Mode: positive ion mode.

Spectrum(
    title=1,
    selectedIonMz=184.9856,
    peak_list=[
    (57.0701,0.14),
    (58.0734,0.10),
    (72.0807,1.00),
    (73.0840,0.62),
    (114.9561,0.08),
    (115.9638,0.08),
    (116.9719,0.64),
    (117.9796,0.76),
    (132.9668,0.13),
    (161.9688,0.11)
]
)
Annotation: Likely inorganic or metal-containing ion. Estimated probability 0.80. Retention 296 s.

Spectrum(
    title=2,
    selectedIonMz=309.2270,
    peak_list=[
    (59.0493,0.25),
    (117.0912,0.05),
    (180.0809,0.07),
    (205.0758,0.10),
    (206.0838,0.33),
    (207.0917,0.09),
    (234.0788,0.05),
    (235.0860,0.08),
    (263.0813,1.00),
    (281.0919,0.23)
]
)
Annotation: Ion formula probably C15H33O6+. Some main peaks are unassigned, so the spectrum may be mixed. Retention 297 s.

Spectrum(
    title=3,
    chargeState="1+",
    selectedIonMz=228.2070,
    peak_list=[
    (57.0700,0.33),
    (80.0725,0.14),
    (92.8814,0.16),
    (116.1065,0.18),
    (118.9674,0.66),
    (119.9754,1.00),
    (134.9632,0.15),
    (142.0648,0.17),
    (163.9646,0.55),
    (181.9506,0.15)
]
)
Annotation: Low-mass fragments fit 116.1065 C6H14NO+, 57.0700 C4H9+. Retention 298 s.

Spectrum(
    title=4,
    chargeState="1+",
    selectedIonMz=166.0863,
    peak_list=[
    (55.0597,0.03),
    (93.0697,0.03),
    (103.0539,0.07,"C8H7+"),
    (106.0651,0.18,"C7H8N+"),
    (107.0488,0.03),
    (107.0731,0.06),
    (120.0808,1.00,"C8H10N+"),
    (142.9671,0.02),
    (166.0861,0.32,"C9H12NO2+ precursor")
]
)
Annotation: Likely Phenylalanine, NC(Cc1ccccc1)C(=O)O or a close isomer (C9H11NO2, [M+H]+). Class: Carboxylic acids and derivatives. Estimated probability 0.72. Retention 299 s.
Candidates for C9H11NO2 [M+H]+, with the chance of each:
- 0.46 Phenylalanine, NC(Cc1ccccc1)C(=O)O
- 0.54 something else

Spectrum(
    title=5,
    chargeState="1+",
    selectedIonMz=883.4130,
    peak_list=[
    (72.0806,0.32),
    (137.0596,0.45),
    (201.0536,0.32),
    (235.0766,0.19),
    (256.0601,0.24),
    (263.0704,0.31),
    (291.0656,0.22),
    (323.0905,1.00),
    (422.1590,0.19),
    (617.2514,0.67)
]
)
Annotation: Low-mass fragments fit 72.0806 C4H10N+. Retention 300 s.

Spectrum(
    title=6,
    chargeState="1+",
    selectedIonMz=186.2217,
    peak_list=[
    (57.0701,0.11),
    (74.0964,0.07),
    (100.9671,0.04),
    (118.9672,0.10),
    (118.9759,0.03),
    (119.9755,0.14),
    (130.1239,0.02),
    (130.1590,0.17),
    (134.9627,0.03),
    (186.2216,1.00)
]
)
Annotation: The ion is C12H28N+. Retention 303 s.

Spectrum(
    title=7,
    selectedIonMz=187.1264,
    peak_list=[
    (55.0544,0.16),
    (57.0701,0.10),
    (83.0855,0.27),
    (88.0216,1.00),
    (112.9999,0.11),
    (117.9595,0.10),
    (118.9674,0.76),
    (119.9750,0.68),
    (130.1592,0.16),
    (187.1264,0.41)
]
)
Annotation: Likely 3-cyclohexyl-1,1-dimethylthiourea, CN(C)C(=S)NC1CCCCC1 (C9H18N2S, [M+H]+). Retention 304 s.

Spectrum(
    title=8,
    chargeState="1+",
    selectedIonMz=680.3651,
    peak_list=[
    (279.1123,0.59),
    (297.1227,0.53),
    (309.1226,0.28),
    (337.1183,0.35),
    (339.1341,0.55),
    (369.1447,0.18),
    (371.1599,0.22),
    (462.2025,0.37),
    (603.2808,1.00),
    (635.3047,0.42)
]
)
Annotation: No confident match or formula. Retention 308 s.

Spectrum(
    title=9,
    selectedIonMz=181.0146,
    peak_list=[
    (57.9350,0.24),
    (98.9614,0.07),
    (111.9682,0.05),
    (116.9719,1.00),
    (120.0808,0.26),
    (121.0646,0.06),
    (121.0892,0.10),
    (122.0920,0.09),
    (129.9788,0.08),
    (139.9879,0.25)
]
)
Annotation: Likely inorganic or metal-containing ion. Estimated probability 0.80. Retention 310 s.

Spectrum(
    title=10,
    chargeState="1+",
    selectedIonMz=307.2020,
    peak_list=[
    (55.0544,0.10,"C4H7+"),
    (81.0696,0.06,"C6H9+"),
    (83.0854,0.15,"C6H11+"),
    (105.0699,0.06,"C8H9+"),
    (122.0963,0.86,"C8H12N+"),
    (126.0910,0.11,"C7H12NO+"),
    (164.1070,0.13,"C10H14NO+"),
    (182.1174,1.00,"C10H16NO2+"),
    (247.1805,0.17,"C15H23N2O+"),
    (307.2015,0.21,"C17H27N2O3+ precursor")
]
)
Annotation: Ion formula probably C17H27N2O3+. Estimated probability 0.51. Retention 317 s.

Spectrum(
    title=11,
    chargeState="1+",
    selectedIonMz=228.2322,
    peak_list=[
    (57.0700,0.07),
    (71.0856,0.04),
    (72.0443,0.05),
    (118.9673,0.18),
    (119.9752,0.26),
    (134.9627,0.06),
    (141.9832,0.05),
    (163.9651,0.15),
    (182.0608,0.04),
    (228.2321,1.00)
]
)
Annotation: Likely inorganic or metal-containing ion. Estimated probability 0.80. Retention 317 s.

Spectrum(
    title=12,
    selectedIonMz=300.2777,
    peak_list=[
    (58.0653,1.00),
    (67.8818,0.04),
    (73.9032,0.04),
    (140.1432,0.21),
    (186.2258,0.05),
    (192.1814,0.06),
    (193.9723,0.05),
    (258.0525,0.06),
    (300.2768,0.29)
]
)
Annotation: Low-mass fragments fit 58.0653 C3H8N+. Retention 318 s.

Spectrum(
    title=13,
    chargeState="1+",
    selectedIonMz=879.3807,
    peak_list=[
    (117.0336,0.16,"C8H5O+"),
    (145.0286,0.67,"C9H5O2+"),
    (177.0547,1.00,"C10H9O3+"),
    (265.1543,0.19,"C14H21N2O3+"),
    (291.1338,0.20,"C15H19N2O4+"),
    (307.0964,0.10,"C19H15O4+"),
    (308.0688,0.15),
    (325.1072,0.19),
    (351.0852,0.21,"C20H15O6+"),
    (703.3333,0.17,"C38H47N4O9+")
]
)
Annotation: Likely formula C48H54N4O12 ([M+H]+, ion C48H55N4O12+). Estimated probability 0.85. Retention 319 s.

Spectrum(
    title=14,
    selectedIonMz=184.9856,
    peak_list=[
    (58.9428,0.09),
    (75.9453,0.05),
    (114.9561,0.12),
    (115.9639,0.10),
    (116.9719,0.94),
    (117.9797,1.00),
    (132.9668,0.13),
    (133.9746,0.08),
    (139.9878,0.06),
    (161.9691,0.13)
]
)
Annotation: Likely inorganic or metal-containing ion. Estimated probability 0.80. Retention 320 s.

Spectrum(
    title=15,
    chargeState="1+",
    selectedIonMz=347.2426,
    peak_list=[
    (55.0544,0.23,"C4H7+"),
    (67.0543,0.36,"C5H7+"),
    (69.0699,0.22,"C5H9+"),
    (81.0699,0.64,"C6H9+"),
    (93.0699,0.22,"C7H9+"),
    (95.0855,0.40,"C7H11+"),
    (109.1012,0.24,"C8H13+"),
    (121.1011,0.26,"C9H13+"),
    (275.2001,0.65,"C18H27O2+"),
    (293.2110,1.00,"C18H29O3+")
]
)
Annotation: Likely formula C18H34O6 ([M+H]+, ion C18H35O6+). Estimated probability 0.97. Retention 320 s.
Candidates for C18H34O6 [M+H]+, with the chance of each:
- 0.30 Phloionic acid, O=C(O)CCCCCCCC(O)C(O)CCCCCCCC(=O)O
- 0.70 something else

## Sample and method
Sample origin: Mus musculus
Instrument: Q Exactive
Preparation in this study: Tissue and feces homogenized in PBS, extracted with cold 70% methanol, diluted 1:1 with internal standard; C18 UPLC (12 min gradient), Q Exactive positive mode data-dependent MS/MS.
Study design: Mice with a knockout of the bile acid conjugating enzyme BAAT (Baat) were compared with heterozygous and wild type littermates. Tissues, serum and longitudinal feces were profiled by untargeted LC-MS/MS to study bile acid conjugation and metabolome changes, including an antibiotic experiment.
Extract: 70% methanol
Genotype: heterozygous Baat knockout
Material: feces
Project: BAAT knockout mouse metabolome
Accession: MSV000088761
